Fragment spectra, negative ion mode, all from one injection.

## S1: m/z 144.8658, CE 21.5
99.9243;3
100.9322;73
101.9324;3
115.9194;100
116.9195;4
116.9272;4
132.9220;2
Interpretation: Reads as inorganic or metal-containing ion. The spectrum may be mixed. Observed at 5.7 min.

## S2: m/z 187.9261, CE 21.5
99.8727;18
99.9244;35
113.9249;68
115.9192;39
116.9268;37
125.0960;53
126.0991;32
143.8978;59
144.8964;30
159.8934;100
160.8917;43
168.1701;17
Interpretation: Reads as inorganic or metal-containing ion. Observed at 5.7 min.

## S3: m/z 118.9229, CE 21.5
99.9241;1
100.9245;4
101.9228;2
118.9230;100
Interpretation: Reads as inorganic or metal-containing ion. Observed at 5.8 min.

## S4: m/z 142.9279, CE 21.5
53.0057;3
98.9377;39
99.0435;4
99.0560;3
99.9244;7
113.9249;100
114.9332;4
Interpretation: Reads as inorganic or metal-containing ion. Observed at 5.8 min.

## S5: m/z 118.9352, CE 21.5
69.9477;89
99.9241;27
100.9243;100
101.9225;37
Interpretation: Reads as inorganic or metal-containing ion. The spectrum may be mixed. Observed at 5.8 min.

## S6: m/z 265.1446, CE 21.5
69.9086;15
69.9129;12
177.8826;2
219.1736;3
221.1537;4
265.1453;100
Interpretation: Ion formula C15H21O4-; adduct and structure open. A better scan would help confirm this. Observed at 5.8 min.

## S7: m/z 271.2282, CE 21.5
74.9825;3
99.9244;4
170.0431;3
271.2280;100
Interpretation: Best ion formula, uncertain: C16H31O3-. Observed at 5.8 min.

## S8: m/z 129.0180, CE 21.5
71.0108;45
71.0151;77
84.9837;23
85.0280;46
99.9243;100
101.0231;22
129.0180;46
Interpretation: Reads as inorganic or metal-containing ion. A better scan would help confirm this. The spectrum may be mixed. Observed at 5.8 min.

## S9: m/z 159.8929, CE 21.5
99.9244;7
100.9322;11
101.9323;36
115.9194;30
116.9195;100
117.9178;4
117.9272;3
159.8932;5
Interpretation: Reads as inorganic or metal-containing ion. The spectrum may be mixed. Observed at 5.8 min.

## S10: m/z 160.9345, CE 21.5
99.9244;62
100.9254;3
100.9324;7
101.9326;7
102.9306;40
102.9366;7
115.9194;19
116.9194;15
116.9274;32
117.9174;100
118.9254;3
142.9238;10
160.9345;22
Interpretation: Reads as inorganic or metal-containing ion. The spectrum may be mixed. Observed at 5.8 min.

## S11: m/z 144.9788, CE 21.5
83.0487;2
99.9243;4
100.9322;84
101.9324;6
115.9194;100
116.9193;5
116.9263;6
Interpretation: Reads as inorganic or metal-containing ion. The spectrum may be mixed. Observed at 5.8 min.

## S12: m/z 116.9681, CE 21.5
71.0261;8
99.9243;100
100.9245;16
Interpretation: Reads as inorganic or metal-containing ion. A better scan would help confirm this. The spectrum may be mixed. Observed at 5.8 min.

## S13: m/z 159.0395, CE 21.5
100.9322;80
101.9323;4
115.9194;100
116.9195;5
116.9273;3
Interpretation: Reads as inorganic or metal-containing ion. The spectrum may be mixed. Observed at 5.8 min.

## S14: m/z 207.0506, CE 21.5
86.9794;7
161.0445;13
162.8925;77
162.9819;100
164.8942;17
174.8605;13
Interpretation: Reads as inorganic or metal-containing ion. The spectrum may be mixed. Observed at 5.8 min.

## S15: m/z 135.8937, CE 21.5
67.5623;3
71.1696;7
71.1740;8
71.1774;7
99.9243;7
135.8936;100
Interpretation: Reads as inorganic or metal-containing ion. A better scan would help confirm this. Observed at 5.8 min.

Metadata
Source: Solanum lycopersicum
Acquired on: Thermo Q Exactive Plus Orbitrap
Extract: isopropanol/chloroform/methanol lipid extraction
Material: roots
Strain: Moneymaker
Treatment: control (no waterlogging)
Method: C30 reversed phase, negative mode
Sample: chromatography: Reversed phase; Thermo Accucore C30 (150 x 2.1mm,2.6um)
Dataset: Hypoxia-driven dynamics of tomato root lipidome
